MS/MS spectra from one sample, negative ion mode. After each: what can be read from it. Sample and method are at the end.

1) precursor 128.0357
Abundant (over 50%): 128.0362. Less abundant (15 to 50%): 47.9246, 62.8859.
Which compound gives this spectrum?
The ion is C5H6NO3-. This scan alone may not settle the call. RT 4.5 min. Energy setting: 30.

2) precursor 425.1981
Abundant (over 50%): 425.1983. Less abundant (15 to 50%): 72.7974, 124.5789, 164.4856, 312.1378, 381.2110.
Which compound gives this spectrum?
Ion formula probably C25H29O6-. This scan alone may not settle the call. RT 4.8 min. Energy setting: 30.

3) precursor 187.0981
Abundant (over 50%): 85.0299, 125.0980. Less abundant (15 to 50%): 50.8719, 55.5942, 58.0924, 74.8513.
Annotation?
The ion is C9H15O4-. This scan alone may not settle the call. The spectrum may be mixed. RT 4.5 min. Energy setting: 30.

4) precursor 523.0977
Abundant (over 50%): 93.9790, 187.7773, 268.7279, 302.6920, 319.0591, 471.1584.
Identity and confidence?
Likely inorganic or metal-containing ion. RT 4.5 min. Energy setting: 30.

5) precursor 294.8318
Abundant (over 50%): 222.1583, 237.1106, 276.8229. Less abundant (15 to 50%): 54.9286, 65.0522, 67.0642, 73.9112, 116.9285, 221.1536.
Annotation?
Likely inorganic or metal-containing ion. This scan alone may not settle the call. The spectrum may be mixed. RT 4.8 min. Energy setting: 30.

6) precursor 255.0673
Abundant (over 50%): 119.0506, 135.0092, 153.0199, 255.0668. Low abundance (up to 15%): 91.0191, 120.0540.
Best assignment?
Formula: undetermined. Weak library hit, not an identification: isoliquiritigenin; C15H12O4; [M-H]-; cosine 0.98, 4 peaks. The spectrum may be mixed. RT 4.6 min. Energy setting: 30.

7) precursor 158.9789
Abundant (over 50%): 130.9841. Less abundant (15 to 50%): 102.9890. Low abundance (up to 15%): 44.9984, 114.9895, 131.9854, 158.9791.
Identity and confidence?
Reads as magnesium adduct ion (MgC3H3O6-). RT 4.7 min. Energy setting: 30.

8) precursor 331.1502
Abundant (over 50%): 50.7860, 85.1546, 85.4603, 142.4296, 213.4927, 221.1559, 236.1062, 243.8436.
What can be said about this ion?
Ion formula probably C17H26ClO4-. What was isolated is the M+2 isotope of that ion. RT 4.7 min. Energy setting: 30.

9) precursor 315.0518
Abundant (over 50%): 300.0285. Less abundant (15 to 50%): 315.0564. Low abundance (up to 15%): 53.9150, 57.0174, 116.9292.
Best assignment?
[M-H]- of C16H12O7; a weak lead is Isorhamnetin, COc1cc(-c2oc3cc(O)cc(O)c3c(=O)c2O)ccc1O or something close to it. RT 4.6 min. Energy setting: 30.
Assigned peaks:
- m/z 300.0285 C15H8O7-•
Ranked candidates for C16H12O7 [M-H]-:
- Isorhamnetin, COc1cc(-c2oc3cc(O)cc(O)c3c(=O)c2O)ccc1O: 0.36
- 3-O-methylquercetin, COc1c(-c2ccc(O)c(O)c2)oc2cc(O)cc(O)c2c1=O: 0.10
- Tamarixetin, COc1ccc(-c2oc3cc(O)cc(O)c3c(=O)c2O)cc1O: 0.06
- Pedalitin, COc1cc2oc(-c3ccc(O)c(O)c3)cc(=O)c2c(O)c1O: 0.05
- 6-Methoxyluteolin, COc1c(O)cc2oc(-c3ccc(O)c(O)c3)cc(=O)c2c1O: 0.05
- none of these: 0.38

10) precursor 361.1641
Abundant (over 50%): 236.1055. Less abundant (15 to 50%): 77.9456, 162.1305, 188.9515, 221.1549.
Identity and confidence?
Tentatively CC(C)(C)C1=CC(O)(CCC(=O)O)C=C(C(C)(C)C)C1=O (C17H26O4, [M-H+HCOONa]-). This ion alone may not settle the call. RT 4.7 min. Energy setting: 30.
Assigned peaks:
- m/z 221.1549 C14H21O2-
- m/z 236.1055 C13H16O4-•

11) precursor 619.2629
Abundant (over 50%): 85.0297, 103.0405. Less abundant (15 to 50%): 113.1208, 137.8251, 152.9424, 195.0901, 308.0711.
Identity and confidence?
Ion formula probably C28H43O15-. RT 4.6 min. Energy setting: 30.
Assigned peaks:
- m/z 85.0297 C4H5O2-
- m/z 103.0405 C4H7O3-

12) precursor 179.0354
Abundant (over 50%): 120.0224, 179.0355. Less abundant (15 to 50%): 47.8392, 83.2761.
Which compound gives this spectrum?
The ion is C9H7O4-. This scan alone may not settle the call. RT 4.6 min. Energy setting: 30.
Assigned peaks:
- m/z 120.0224 C7H4O2-•
- m/z 179.0355 precursor

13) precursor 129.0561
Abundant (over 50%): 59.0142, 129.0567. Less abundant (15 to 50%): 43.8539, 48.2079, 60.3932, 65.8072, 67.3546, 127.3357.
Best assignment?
The ion is C6H9O3-. This scan alone may not settle the call. Some main peaks are unassigned, so the spectrum may be mixed. RT 4.5 min. Energy setting: 30.

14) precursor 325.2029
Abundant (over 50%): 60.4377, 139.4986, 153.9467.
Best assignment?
The ion is C18H29O5-. This scan alone may not settle the call. Some main peaks are unassigned, so the spectrum may be mixed. RT 4.6 min. Energy setting: 30.

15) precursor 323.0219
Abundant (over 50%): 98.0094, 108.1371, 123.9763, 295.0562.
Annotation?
Likely inorganic or metal-containing ion. This scan alone may not settle the call. RT 4.6 min. Energy setting: 30.

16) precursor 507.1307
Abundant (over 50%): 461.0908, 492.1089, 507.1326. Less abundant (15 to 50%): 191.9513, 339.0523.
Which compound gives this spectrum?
Ion formula probably C27H23O10-. RT 4.7 min. Energy setting: 30.
Assigned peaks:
- m/z 339.0523 C18H11O7-
- m/z 492.1089 C26H20O10-•
- m/z 507.1326 precursor
Ranked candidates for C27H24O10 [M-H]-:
- COc1cc(C2c3c(cc(OC)c(O)c3OC)-c3oc4cc(O)cc(O)c4c(=O)c3C2CO)ccc1O: 0.35
- Neofusnaphthoquinone A, CCc1c(OC)cc2c(c1O)C(O)=C(C(C)c1c(OC)cc3c(c1O)C(=O)C=C(OC)C3=O)C(=O)C2=O: 0.03
- none of these: 0.62

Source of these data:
Acquired on: Thermo Orbitrap Exploris 120
Study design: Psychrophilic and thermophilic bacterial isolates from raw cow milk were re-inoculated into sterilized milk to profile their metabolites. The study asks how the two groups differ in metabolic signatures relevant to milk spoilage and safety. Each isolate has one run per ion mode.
Run details: strain: isolate CR2; method: negative ion mode; treatment: thermophilic isolate inoculated, 55 C for 48 hours; group: thermophile; material: sterilized milk culture
Dataset: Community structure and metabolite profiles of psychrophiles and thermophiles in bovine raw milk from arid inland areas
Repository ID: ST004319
